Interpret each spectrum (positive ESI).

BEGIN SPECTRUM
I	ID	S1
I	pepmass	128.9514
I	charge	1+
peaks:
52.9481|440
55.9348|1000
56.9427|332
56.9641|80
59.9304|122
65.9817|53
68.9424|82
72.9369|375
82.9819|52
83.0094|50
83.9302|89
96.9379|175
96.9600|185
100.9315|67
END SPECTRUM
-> Likely inorganic or metal-containing ion. (p = 0.80).

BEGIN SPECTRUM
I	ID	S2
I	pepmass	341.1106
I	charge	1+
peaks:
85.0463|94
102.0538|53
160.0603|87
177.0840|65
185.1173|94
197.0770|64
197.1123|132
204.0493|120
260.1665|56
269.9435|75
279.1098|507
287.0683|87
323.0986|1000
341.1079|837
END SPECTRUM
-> Losses from the precursor: H2O to 323.0986. Fragments with one fitting formula: 160.0603 C6H10NO4+. Candidate ion formulas, none certain: C12H22ClN2O7+ (62% of fragment height); C13H22KN2O6+ (62% of fragment height).

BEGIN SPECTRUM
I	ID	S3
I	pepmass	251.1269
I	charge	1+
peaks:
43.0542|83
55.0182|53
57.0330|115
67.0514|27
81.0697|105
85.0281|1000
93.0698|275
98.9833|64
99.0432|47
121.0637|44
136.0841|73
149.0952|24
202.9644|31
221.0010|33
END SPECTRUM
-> Ion formula probably C14H19O4+. (p = 0.74).

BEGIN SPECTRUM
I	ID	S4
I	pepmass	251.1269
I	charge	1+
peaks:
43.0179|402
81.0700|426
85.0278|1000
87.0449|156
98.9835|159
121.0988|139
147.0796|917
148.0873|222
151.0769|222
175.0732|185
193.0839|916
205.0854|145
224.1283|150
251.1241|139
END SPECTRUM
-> Losses from the precursor: C2H6O to 205.0854. Fragments with one fitting formula: 85.0278 C4H5O2+, 81.0700 C6H9+, 43.0179 C2H3O+.

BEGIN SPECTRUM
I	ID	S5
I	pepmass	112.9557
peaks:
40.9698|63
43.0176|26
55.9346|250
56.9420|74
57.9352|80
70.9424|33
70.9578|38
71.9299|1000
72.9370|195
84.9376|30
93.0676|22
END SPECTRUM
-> Likely inorganic or metal-containing ion. (p = 0.80).

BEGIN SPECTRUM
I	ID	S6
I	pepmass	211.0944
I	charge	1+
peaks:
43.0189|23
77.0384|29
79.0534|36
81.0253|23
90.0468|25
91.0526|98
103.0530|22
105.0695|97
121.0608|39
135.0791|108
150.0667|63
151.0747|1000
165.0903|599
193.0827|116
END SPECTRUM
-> Losses from the precursor: H2O to 193.0827. Fragments with one fitting formula: 105.0695 C8H9+.

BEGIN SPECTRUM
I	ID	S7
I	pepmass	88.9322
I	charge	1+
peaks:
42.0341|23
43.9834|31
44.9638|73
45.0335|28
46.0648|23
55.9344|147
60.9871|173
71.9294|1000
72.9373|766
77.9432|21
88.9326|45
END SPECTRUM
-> Likely inorganic or metal-containing ion. (p = 0.80).

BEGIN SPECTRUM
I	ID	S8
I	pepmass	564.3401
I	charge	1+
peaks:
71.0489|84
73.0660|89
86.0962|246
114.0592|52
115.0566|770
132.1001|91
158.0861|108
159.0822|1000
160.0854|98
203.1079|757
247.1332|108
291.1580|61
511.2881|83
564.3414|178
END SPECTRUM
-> Fragments with one fitting formula: 86.0962 C5H12N+, 71.0489 C4H7O+. Often a marker: 86.0962 (leucine or isoleucine immonium); isomers are possible.

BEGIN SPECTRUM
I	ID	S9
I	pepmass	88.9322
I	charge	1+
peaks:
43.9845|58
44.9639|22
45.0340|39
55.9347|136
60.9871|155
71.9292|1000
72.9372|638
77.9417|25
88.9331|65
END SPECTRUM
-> Likely inorganic or metal-containing ion. (p = 0.80).

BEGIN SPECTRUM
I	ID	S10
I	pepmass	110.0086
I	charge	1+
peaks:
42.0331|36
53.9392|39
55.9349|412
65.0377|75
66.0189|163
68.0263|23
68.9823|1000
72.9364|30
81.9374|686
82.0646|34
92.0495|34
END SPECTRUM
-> Likely inorganic or metal-containing ion. (p = 0.80).

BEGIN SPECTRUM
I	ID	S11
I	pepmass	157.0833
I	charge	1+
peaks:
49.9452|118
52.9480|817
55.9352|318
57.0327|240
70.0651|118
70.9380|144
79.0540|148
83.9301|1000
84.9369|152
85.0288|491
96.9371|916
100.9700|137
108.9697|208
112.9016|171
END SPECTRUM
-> Fragments with one fitting formula: 85.0288 C4H5O2+, 57.0327 C3H5O+.

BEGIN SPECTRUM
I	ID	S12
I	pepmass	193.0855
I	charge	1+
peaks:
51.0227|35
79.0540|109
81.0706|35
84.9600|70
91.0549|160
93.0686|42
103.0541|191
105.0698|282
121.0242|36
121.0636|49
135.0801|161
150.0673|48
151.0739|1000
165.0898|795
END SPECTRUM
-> Losses from the precursor: CO to 165.0898, C2H2O to 151.0739. Fragments with one fitting formula: 135.0801 C9H11O+, 105.0698 C8H9+, 103.0541 C8H7+, 79.0540 C6H7+.

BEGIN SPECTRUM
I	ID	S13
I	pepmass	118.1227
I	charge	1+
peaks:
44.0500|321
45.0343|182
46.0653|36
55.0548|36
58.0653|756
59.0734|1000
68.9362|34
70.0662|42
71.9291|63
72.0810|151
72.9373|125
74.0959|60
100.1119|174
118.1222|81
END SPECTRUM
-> Losses from the precursor: H2O to 100.1119, C2H6O to 72.0810. Fragments: 58.0653 C3H8N+, 44.0500 C2H6N+. Likely N,N-Diethylethanolamine, CCN(CC)CCO (C6H15NO, [M+H]+). (p = 0.79).
Structure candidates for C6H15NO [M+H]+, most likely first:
- N,N-Diethylethanolamine, CCN(CC)CCO 79%
- not listed 21%

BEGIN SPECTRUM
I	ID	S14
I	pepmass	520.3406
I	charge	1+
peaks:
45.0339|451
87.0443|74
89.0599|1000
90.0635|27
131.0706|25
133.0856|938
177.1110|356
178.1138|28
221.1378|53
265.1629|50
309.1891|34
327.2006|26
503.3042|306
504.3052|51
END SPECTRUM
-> Fragments with one fitting formula: 133.0856 C6H13O3+, 89.0599 C4H9O2+, 87.0443 C4H7O2+, 45.0339 C2H5O+. Often a marker: 133.0856 (polyethylene glycol unit), 89.0599 (polyethylene glycol unit); isomers are possible. Candidate ion formulas, none certain: C26H51NO7P+ (75% of fragment height).

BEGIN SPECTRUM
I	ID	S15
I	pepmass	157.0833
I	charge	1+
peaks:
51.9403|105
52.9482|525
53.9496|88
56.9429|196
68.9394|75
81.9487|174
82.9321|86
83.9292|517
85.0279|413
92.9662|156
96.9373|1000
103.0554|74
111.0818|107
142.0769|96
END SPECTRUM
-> Likely inorganic or metal-containing ion. (p = 0.80).

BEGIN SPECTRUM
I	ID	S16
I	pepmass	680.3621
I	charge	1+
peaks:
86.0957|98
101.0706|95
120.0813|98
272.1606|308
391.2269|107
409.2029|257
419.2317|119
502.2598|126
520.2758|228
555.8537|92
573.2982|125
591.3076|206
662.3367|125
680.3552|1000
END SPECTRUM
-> Fragments with one fitting formula: 101.0706 C4H9N2O+, 86.0957 C5H12N+. Often a marker: 86.0957 (leucine or isoleucine immonium); isomers are possible.

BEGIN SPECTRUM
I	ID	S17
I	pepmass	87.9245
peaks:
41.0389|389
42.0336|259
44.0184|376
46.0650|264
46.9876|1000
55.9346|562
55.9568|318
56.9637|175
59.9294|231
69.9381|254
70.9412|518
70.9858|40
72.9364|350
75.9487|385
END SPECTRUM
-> Likely inorganic or metal-containing ion. (p = 0.80).

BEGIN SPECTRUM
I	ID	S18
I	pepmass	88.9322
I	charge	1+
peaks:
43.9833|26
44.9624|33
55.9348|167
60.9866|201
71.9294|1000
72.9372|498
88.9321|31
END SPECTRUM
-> Likely inorganic or metal-containing ion. (p = 0.80).

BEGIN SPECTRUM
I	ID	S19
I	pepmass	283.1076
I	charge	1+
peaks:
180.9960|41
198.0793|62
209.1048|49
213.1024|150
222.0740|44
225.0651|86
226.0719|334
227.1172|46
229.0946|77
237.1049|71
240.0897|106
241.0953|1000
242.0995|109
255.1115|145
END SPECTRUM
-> Losses from the precursor: CO to 255.1115. Ion formula probably C16H15N2O3+. This spectrum alone may not be enough to confirm it.

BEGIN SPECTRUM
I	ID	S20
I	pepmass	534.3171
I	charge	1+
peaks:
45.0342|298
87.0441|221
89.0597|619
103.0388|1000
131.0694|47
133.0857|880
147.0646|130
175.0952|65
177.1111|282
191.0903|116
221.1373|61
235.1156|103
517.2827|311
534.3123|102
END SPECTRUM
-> Fragments with one fitting formula: 133.0857 C6H13O3+, 103.0388 C4H7O3+, 89.0597 C4H9O2+, 87.0441 C4H7O2+. Often a marker: 133.0857 (polyethylene glycol unit), 89.0597 (polyethylene glycol unit); isomers are possible. Candidate ion formulas, none certain: C28H44N3O7+ (78% of fragment height).

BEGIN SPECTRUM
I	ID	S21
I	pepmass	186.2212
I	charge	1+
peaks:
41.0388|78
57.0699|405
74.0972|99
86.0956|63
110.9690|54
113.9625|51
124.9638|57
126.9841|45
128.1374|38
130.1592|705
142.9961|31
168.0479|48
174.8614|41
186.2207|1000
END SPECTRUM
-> Losses from the precursor: C4H8 to 130.1592. Ion formula probably C12H28N+. This spectrum alone may not be enough to confirm it. (p = 0.84).

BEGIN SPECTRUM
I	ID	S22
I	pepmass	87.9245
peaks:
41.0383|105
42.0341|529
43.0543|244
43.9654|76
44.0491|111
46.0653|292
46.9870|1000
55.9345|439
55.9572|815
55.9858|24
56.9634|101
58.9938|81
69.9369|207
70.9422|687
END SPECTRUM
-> Likely inorganic or metal-containing ion. (p = 0.80).

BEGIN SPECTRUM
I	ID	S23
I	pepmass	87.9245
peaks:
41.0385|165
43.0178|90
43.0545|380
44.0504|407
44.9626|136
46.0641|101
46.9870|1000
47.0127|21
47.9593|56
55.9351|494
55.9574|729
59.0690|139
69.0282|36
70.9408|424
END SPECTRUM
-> Likely inorganic or metal-containing ion. (p = 0.80).

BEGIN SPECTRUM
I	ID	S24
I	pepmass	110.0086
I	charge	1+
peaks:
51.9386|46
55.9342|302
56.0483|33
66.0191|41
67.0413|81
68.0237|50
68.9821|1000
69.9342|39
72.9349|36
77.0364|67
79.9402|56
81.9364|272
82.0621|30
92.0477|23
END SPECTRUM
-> Likely inorganic or metal-containing ion. (p = 0.80).

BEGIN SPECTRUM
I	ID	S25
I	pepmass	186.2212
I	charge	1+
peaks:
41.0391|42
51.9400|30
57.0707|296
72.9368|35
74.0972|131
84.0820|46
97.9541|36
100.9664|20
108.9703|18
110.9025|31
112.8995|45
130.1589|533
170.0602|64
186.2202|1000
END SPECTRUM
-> Losses from the precursor: C4H8 to 130.1589. Ion formula probably C12H28N+. This spectrum alone may not be enough to confirm it. (p = 0.84).

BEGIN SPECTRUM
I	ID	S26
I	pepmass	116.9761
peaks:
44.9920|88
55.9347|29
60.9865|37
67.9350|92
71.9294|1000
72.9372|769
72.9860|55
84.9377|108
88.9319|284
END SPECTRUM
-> Likely inorganic or metal-containing ion. (p = 0.80).

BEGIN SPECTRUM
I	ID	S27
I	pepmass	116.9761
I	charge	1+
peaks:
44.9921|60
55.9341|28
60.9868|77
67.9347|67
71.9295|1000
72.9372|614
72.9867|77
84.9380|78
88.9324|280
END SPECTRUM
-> Likely inorganic or metal-containing ion. (p = 0.80).

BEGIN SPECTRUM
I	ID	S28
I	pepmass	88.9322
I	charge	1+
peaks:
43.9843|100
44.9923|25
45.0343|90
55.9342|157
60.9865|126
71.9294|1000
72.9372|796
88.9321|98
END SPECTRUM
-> Likely inorganic or metal-containing ion. (p = 0.80).

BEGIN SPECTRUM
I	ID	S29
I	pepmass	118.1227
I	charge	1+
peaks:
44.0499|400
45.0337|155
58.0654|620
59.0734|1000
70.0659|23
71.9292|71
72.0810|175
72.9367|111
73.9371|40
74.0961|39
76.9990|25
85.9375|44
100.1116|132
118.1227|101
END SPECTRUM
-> Losses from the precursor: H2O to 100.1116, C2H6O to 72.0810. Likely N,N-Diethylethanolamine, CCN(CC)CCO (C6H15NO, [M+H]+). (p = 0.79).
Structure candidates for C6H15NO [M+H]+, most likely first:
- N,N-Diethylethanolamine, CCN(CC)CCO 79%
- not listed 21%

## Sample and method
Source: Homo sapiens
Acquired on: 6545 Q-TOF LC/MS
Title: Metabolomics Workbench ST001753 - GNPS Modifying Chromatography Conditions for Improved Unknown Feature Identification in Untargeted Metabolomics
Tags: GNPS
Repository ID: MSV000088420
